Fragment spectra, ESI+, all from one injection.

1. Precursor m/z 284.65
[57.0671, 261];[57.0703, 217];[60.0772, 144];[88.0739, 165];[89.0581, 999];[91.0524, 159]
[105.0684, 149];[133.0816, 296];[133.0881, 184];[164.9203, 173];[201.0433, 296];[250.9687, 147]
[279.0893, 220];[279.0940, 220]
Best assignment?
Small ions: 57.0703 C4H9+. No formula scored well. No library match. It comes off at 1321 s.

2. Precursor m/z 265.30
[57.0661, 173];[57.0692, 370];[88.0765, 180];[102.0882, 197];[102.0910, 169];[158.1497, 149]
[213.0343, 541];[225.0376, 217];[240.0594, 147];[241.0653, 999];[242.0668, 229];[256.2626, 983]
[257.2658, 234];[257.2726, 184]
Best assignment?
No formula scored well. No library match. It comes off at 1321 s.

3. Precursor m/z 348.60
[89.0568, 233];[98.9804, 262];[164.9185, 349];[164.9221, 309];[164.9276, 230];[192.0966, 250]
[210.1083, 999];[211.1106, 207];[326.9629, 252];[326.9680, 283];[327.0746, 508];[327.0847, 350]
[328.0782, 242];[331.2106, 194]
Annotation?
No formula scored well. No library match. It comes off at 1321 s.

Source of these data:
Source given for the study: Water
Study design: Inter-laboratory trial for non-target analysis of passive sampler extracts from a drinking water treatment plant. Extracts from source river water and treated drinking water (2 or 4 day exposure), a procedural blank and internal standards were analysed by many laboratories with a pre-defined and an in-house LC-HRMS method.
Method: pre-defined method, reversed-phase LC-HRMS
Material: drinking water passive sampler extract
